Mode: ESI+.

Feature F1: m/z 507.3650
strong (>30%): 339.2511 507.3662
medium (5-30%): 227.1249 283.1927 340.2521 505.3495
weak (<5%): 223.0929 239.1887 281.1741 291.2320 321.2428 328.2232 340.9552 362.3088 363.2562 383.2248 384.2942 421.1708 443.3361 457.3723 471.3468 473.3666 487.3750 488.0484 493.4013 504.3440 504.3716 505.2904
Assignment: Ion formula probably C28H52NaO6+. A better scan would help confirm this. RT 303 s.
Peak formulas, by exact mass: 223.0929 C10H16NaO4+; 227.1249 C10H20NaO4+; 283.1927 C16H27O4+; 507.3662 precursor

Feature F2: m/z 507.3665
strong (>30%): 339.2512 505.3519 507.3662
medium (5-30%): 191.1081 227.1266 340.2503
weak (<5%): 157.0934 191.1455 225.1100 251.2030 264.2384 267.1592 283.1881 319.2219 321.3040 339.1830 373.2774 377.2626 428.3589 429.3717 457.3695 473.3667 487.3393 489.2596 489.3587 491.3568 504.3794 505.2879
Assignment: Ion formula probably C28H52NaO6+. A better scan would help confirm this. RT 303 s.
Peak formulas, by exact mass: 191.1081 C12H15O2+; 251.2030 C16H27O2+; 319.2219 C18H32NaO3+; 377.2626 C21H38NaO4+; 429.3717 C27H50NaO2+; 489.3587 C28H50NaO5+; 507.3662 precursor

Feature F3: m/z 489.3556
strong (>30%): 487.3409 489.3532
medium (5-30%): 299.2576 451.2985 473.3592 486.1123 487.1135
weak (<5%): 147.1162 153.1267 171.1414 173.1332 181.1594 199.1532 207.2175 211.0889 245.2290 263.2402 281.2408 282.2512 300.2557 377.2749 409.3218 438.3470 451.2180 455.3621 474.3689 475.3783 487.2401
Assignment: Composition C30H49O5+; not identified further. A better scan would help confirm this. RT 305 s.

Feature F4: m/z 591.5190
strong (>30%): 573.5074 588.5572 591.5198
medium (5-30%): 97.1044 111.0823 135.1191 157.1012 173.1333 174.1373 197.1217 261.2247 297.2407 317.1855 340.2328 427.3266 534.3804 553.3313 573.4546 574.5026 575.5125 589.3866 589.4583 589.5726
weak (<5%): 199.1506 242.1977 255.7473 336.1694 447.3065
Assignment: Neutral losses: H2O to 573.5074. By mass alone: 111.0823 C7H11O+. RT 304 s.

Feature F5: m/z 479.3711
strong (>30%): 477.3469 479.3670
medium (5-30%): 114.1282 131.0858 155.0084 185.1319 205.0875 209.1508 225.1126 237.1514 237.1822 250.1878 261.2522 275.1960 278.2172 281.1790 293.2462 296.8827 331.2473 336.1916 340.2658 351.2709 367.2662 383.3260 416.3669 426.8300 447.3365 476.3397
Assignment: By mass alone: 114.1282 C7H16N+. RT 298 s.

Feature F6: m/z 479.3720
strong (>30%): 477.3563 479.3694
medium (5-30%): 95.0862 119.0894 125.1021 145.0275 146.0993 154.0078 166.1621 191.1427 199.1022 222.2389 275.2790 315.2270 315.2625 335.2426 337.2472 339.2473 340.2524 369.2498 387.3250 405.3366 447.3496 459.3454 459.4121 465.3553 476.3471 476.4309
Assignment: By mass alone: 95.0862 C7H11+. RT 301 s.

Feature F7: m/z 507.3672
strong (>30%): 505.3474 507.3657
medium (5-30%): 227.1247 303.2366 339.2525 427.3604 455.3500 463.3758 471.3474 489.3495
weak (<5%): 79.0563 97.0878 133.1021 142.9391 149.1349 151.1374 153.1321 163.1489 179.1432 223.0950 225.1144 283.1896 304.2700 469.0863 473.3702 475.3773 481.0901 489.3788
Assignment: Ion formula probably C30H51O6+. RT 301 s.

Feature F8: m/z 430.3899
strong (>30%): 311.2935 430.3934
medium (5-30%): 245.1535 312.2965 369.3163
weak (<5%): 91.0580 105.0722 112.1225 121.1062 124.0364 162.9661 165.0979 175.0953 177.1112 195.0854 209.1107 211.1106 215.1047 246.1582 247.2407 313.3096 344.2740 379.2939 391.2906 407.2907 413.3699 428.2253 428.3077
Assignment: Ion formula probably C25H52NO4+. RT 296 s.
Peak formulas, by exact mass: 175.0953 C8H15O4+; 311.2935 C20H39O2+; 313.3096 C20H41O2+; 430.3934 precursor

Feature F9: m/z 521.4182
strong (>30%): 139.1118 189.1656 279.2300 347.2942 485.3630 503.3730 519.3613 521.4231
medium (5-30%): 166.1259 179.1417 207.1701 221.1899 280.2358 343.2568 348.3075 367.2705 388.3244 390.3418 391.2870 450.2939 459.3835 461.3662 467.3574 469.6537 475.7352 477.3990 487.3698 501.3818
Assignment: Ion formula probably C32H57O5+. A better scan would help confirm this. RT 303 s.

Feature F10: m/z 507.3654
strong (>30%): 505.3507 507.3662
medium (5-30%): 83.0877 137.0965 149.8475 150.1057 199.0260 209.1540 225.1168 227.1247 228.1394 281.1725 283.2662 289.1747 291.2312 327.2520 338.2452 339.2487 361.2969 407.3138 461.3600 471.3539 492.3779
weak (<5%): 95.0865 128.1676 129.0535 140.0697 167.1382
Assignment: Ion formula probably C28H52NaO6+. A better scan would help confirm this. RT 300 s.
Peak formulas, by exact mass: 95.0865 C7H11+; 137.0965 C9H13O+; 209.1540 C13H21O2+; 227.1247 C10H20NaO4+; 283.2662 C18H35O2+; 289.1747 C16H26NaO3+; 339.2487 C18H36NaO4+; 361.2969 C20H41O5+; 461.3600 C27H50NaO4+; 507.3662 precursor

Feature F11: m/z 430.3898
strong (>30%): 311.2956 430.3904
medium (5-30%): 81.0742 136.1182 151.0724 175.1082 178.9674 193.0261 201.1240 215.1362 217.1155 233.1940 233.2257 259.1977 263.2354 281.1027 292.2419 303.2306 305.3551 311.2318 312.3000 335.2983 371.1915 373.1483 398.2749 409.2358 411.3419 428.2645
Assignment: Composition C25H52NO4+; not identified further. A better scan would help confirm this. RT 297 s.
Peak formulas, by exact mass: 233.2257 C17H29+; 311.2956 C20H39O2+; 335.2983 C22H39O2+; 430.3904 precursor

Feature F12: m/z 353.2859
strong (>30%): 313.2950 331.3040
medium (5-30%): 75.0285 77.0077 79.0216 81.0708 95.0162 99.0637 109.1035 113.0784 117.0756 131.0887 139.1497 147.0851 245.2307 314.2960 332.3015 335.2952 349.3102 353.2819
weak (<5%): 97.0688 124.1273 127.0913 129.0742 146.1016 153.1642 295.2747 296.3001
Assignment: By mass alone: 139.1497 C10H19+, 81.0708 C6H9+. RT 306 s.

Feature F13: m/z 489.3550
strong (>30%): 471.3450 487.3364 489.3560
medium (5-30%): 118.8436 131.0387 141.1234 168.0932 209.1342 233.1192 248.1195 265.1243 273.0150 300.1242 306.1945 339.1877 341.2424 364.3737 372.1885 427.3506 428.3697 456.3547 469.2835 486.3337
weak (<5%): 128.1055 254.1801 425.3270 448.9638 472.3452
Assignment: Ion formula probably C30H49O5+. A better scan would help confirm this. RT 296 s.

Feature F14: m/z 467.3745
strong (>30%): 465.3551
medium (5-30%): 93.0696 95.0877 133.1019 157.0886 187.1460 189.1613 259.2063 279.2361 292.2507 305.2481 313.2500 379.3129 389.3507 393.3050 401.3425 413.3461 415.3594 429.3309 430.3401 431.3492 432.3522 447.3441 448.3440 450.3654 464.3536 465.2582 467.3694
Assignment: Ion formula probably C28H51O5+. A better scan would help confirm this. RT 302 s.

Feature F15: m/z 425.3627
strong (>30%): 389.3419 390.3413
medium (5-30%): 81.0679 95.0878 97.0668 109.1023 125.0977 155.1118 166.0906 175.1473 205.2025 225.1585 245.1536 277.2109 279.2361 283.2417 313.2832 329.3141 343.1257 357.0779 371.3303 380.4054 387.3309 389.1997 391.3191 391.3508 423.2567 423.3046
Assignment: Ion formula probably C26H49O4+. RT 303 s.
Peak formulas, by exact mass: 109.1023 C8H13+; 125.0977 C8H13O+; 175.1473 C13H19+; 371.3303 C26H43O+; 389.3419 C26H45O2+; 391.3191 C25H43O3+

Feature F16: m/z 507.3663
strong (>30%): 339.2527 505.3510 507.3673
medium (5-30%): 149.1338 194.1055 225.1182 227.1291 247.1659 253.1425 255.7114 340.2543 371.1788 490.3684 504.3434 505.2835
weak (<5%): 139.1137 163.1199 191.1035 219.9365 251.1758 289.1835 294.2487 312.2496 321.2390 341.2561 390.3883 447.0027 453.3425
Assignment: Ion formula probably C28H52NaO6+. A better scan would help confirm this. RT 299 s.
Peak formulas, by exact mass: 149.1338 C11H17+; 191.1035 C10H16NaO2+; 227.1291 C12H19O4+; 247.1659 C14H24NaO2+; 507.3673 precursor

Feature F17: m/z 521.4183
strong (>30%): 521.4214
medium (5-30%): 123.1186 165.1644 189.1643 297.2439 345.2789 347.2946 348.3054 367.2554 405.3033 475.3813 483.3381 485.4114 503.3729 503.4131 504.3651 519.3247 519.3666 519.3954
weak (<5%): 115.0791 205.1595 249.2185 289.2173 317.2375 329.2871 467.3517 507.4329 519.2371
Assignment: Ion formula probably C32H57O5+. A better scan would help confirm this. RT 297 s.
Peak formulas, by exact mass: 123.1186 C9H15+; 165.1644 C12H21+; 189.1643 C14H21+; 205.1595 C14H21O+; 249.2185 C17H29O+; 289.2173 C19H29O2+; 297.2439 C18H33O3+; 329.2871 C23H37O+; 345.2789 C23H37O2+; 347.2946 C23H39O2+; 405.3033 C25H41O4+; 475.3813 C30H51O4+; 503.4131 C32H55O4+; 521.4214 precursor
Ranked candidates for C32H56O5 [M+H]+: CCCCCCCCOC(=O)CCC(C)C1CCC2C3C(O)CC4CC(O)CCC4(C)C3CC(O)C12C: 0.11; other: 0.89

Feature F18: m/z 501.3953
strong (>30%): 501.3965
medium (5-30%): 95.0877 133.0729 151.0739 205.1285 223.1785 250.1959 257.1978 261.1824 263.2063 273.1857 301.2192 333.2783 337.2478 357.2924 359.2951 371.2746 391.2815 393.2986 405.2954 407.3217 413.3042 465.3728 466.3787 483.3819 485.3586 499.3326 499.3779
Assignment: Ion formula probably C32H53O4+. RT 305 s.

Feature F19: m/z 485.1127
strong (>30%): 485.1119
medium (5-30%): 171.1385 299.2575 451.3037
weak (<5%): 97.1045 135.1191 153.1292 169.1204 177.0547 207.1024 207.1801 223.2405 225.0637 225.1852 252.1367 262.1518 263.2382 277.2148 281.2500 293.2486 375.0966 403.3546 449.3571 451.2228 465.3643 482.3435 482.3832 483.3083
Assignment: Composition C23H21F3N2NaO3S+; not identified further. Another ion of the same compound would help confirm this. RT 306 s.

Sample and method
Organism: Homo sapiens
Acquired on: maXis
Preparation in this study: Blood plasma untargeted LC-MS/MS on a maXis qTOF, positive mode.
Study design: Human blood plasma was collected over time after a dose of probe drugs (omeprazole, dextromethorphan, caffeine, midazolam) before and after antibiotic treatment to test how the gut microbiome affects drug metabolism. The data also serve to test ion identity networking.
Run details: clinical group: before antibiotics; method: LC-MS/MS positive mode maXis; material: blood plasma; time: 060 min after dosing; treatment: probe drugs (omeprazole, dextromethorphan, caffeine, midazolam)
Data set: INN - Drug Metabolism Blood
Repository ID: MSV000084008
